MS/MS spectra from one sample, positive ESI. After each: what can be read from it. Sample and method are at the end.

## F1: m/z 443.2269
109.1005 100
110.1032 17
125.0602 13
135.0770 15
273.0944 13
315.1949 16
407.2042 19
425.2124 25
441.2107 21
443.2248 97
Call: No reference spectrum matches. Tentative formulas, best first: C20H36NaO9+, score 0.38. Mass differences fit 2 H2O to 407.2042. Low-mass fragments fit 125.0602 C7H9O2+, 109.1005 C8H13+. It comes off at 162 s.

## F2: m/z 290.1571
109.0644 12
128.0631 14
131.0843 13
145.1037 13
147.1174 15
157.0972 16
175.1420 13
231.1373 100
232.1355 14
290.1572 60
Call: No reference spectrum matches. No confident formula. Low-mass fragments fit 147.1174 C11H15+. It comes off at 170 s.

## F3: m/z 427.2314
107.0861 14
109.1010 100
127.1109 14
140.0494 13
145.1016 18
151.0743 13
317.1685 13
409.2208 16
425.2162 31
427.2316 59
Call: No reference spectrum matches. No confident formula. Mass differences fit H2O to 409.2208. Low-mass fragments fit 109.1010 C8H13+, 107.0861 C8H11+. It comes off at 165 s.

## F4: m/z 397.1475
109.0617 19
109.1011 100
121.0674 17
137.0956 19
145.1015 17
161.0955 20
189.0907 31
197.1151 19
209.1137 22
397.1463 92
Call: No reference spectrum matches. No confident formula. Low-mass fragments fit 109.1011 C8H13+. It comes off at 164 s.

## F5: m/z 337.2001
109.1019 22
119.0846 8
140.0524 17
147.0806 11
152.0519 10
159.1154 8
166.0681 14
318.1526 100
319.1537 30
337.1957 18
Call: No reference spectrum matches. No confident formula. Low-mass fragments fit 109.1019 C8H13+. It comes off at 166 s.

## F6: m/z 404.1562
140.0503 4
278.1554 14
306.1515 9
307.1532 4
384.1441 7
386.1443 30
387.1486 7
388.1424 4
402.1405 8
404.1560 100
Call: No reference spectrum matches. No confident formula. Mass differences fit H2O to 386.1443. It comes off at 165 s.

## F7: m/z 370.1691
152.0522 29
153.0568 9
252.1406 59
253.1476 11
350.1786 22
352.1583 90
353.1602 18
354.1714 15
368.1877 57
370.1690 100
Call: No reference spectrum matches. No confident formula. Mass differences fit H2O to 352.1583. It comes off at 167 s.

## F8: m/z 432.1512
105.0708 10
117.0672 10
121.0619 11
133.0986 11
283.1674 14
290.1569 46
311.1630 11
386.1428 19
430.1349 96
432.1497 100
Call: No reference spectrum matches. No confident formula. Low-mass fragments fit 105.0708 C8H9+. It comes off at 166 s.

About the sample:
Species: Cyanobacteria
MS platform: maXis
Dataset: Cyanobacteria Plate 32 33 34
Keywords: cyanobacterial extracts
MassIVE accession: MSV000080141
